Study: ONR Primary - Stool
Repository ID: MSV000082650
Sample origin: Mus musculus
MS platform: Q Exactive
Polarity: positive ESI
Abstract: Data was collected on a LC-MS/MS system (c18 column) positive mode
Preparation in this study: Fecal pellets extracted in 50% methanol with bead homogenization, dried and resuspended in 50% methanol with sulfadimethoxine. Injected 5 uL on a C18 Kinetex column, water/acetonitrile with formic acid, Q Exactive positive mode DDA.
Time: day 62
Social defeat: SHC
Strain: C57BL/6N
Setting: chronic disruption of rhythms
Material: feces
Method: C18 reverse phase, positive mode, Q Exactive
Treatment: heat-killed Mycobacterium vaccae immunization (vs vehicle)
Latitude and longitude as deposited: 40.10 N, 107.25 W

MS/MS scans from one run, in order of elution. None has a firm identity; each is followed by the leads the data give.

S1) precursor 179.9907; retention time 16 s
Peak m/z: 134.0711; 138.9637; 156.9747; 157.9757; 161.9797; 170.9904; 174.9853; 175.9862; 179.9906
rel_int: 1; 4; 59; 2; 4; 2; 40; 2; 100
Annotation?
Likely inorganic or metal-containing ion. Estimated probability 0.80.

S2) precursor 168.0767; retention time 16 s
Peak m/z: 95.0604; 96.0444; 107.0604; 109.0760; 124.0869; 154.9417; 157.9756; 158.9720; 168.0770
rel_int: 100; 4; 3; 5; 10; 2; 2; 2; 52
annotation: C5H7N2+ (loss of C2H3NO2); C5H6NO+ (loss of C2H4N2O); -; C6H9N2+ (loss of CHNO2); C6H10N3+ (loss of CO2); -; -; -; precursor
What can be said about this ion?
Likely Spinacine, O=C(O)C1Cc2[nH]cnc2CN1 (C7H9N3O2, [M+H]+). Likely class: Carboxylic acids and derivatives. Estimated probability 0.85.
Possible structures for C7H9N3O2 [M+H]+ (probability): Spinacine, O=C(O)C1Cc2[nH]cnc2CN1 (85%) | other (15%)

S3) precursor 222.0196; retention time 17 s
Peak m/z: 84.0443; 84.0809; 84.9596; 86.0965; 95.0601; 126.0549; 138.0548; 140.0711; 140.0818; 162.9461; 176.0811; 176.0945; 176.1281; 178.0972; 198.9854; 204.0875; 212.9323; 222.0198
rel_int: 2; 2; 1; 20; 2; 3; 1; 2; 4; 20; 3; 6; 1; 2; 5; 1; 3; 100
annotation: C4H6NO+; C5H10N+; -; C5H12N+; -; -; -; -; -; C2H4KO4S+ (loss of C3H9N); -; -; -; -; -; -; -; precursor
What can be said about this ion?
Tentatively choline sulfate, C[N+](C)(C)CCOS(=O)(=O)[O-] (C5H13NO4S, [M+K]+). This scan alone may not settle the call. Estimated probability 0.70.
Possible structures for C5H13NO4S [M+K]+ (probability): choline sulfate, C[N+](C)(C)CCOS(=O)(=O)[O-] (70%) | other (30%)

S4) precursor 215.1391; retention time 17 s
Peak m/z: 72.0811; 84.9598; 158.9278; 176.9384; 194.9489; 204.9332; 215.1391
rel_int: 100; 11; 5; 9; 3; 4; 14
annotation: C4H10N+; -; -; -; -; -; precursor
Best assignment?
Best ion formula, uncertain: C10H19N2O3+. Estimated probability 0.67.
Possible structures for C10H18N2O3 [M+H]+ (probability): Valylproline, CC(C)C(N)C(=O)N1CCCC1C(=O)O (22%) | other (78%)

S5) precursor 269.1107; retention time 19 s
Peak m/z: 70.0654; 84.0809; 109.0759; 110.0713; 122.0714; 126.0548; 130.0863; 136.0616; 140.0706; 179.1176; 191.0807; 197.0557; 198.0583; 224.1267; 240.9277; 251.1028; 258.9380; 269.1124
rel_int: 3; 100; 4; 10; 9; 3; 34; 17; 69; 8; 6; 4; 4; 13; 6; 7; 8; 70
annotation: -; C5H10N+; -; -; -; -; C6H12NO2+; -; C7H10NO2+; -; C10H11N2O2+ (loss of H7NaO3); -; -; -; -; -; -; precursor
What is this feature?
Tentatively aspartylleucine, CC(C)CC(NC(=O)C(N)CC(=O)O)C(=O)O or a related isomer (C10H18N2O5, [M+Na]+). Likely class: Carboxylic acids and derivatives. This ion alone may not settle the call. Estimated probability 0.56.

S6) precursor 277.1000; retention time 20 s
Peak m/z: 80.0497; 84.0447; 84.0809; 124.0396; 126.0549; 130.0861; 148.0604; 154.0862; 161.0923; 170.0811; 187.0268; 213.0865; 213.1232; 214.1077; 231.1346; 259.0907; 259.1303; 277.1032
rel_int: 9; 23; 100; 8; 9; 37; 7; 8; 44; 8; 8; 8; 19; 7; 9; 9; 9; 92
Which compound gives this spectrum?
Low-mass fragments fit 161.0923 C6H13N2O3+, 126.0549 C6H8NO2+, 124.0396 C6H6NO2+, 84.0809 C5H10N+, 84.0447 C4H6NO+, 80.0497 C5H6N+. Commonly read as 84.0809 (lysine or pipecolate immonium), 84.0447 (glutamate or glutamine fragment), though other structures fit.

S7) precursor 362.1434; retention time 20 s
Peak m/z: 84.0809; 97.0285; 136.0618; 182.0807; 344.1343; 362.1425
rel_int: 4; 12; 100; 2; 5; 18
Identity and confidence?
Low-mass fragments fit 136.0618 C5H6N5+, 97.0285 C5H5O2+. Commonly read as 136.0618 (protonated adenine), though other structures fit. Ranked ion formulas (unconfirmed): C14H21N5NaO5+ (88% of fragment height).

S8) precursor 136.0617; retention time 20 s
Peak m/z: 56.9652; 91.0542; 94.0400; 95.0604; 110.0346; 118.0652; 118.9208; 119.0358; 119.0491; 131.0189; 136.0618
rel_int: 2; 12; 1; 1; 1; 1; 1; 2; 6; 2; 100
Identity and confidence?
The ion is C5H6N5+.

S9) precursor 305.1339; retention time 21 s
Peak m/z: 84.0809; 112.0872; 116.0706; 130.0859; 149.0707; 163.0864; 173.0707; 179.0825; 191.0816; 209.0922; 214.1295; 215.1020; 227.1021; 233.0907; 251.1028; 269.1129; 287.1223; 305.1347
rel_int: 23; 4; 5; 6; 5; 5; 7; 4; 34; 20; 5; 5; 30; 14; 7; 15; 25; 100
annotation: C5H10N+; -; C5H10NO2+; C6H12NO2+; C8H9N2O+; C9H11N2O+; C10H9N2O+; C9H11N2O2+; C10H11N2O2+; C10H13N2O3+ (loss of C2H8O4); -; C9H15N2O4+ (loss of C3H6O3); C10H15N2O4+ (loss of C2H6O3); -; C12H15N2O4+ (loss of 3 H2O); C12H17N2O5+ (loss of 2 H2O); -; precursor
Identity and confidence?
[M+H]+ of C12H20N2O7; probably Deoxyfructosazine, OCC(O)C(O)Cc1cnc(C(O)C(O)C(O)CO)cn1 or a near isomer. Likely class: Diazines. Estimated probability 0.71.
Possible structures for C12H20N2O7 [M+H]+ (probability): Deoxyfructosazine, OCC(O)C(O)Cc1cnc(C(O)C(O)C(O)CO)cn1 (10%) | OCC(O)C(O)Cc1cncc(C(O)C(O)C(O)CO)n1 (10%) | other (80%)

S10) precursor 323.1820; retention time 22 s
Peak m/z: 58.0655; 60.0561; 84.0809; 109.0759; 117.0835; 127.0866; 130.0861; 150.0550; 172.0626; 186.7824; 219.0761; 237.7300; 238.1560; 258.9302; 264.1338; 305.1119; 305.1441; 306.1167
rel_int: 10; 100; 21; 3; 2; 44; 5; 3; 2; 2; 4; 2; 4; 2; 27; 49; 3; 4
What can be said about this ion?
Low-mass fragments fit 127.0866 C6H11N2O+, 84.0809 C5H10N+, 58.0655 C3H8N+. Commonly read as 84.0809 (lysine or pipecolate immonium), though other structures fit.

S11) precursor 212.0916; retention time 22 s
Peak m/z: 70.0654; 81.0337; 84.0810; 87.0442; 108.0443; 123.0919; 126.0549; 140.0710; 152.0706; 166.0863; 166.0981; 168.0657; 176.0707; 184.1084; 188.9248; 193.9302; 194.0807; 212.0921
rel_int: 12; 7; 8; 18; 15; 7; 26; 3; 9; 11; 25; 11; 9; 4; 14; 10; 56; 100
annotation: C4H8N+; C5H5O+; C5H10N+; C4H7O2+; C6H6NO+; -; C6H8NO2+ (loss of C4H6O2); C7H10NO2+ (loss of C3H4O2); C8H10NO2+ (loss of C2H4O2); C9H12NO2+ (loss of CH2O2); -; C8H10NO3+ (loss of C2H4O); C10H10NO2+ (loss of 2 H2O); -; -; -; C10H12NO3+ (loss of H2O); precursor
Annotation?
Likely formula C10H13NO4 ([M+H]+, ion C10H14NO4+). Estimated probability 0.78.
Possible structures for C10H13NO4 [M+H]+ (probability): 4-[2-formyl-5-(hydroxymethyl)pyrrol-1-yl]butanoic acid, O=Cc1ccc(CO)n1CCCC(=O)O (14%) | other (86%)

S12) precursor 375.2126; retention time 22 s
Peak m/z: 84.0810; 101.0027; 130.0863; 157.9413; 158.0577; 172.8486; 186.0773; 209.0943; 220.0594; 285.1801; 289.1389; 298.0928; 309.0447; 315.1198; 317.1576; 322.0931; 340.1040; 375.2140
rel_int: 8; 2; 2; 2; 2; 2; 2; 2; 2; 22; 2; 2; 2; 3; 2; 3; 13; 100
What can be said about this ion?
Low-mass fragments fit 130.0863 C6H12NO2+, 84.0810 C5H10N+. Commonly read as 84.0810 (lysine or pipecolate immonium), though other structures fit.

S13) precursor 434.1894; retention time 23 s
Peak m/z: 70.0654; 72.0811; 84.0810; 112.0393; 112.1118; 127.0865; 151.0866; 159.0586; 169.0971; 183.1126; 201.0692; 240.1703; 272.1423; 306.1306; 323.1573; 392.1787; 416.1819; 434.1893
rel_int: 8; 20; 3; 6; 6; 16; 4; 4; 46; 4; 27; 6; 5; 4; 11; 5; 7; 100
annotation: C4H8N+; C4H10N+; C5H10N+; C5H6NO2+; C7H14N+; C6H11N2O+; C8H11N2O+; C6H11N2OS+; C8H13N2O2+; C9H15N2O2+; -; C12H22N3O2+; C12H22N3O2S+; C12H24N3O2S2+; C12H27N4O2S2+; C15H30N5O3S2+ (loss of C2H2O); -; precursor
Annotation?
Likely formula C17H31N5O4S2 ([M+H]+, ion C17H32N5O4S2+). Likely class: Carboxylic acids and derivatives. Estimated probability 0.87.

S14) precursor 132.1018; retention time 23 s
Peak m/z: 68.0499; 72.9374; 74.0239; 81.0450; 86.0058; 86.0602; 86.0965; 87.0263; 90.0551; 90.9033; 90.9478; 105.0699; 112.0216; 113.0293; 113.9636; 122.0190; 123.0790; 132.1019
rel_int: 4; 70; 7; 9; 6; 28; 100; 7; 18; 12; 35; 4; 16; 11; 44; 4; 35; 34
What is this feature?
Tentatively Leucine, CC(C)CC(N)C(=O)O or a related isomer (C6H13NO2, [M+H]+). Much of the strong signal is not assigned to this ion.

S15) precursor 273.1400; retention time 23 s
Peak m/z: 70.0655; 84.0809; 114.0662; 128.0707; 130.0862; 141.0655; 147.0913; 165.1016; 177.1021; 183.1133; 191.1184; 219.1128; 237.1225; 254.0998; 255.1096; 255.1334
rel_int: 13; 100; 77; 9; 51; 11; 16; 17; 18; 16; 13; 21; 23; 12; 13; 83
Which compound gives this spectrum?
Low-mass fragments fit 147.0913 C9H11N2+, 130.0862 C6H12NO2+, 128.0707 C6H10NO2+, 84.0809 C5H10N+, 70.0655 C4H8N+. Commonly read as 84.0809 (lysine or pipecolate immonium), though other structures fit.
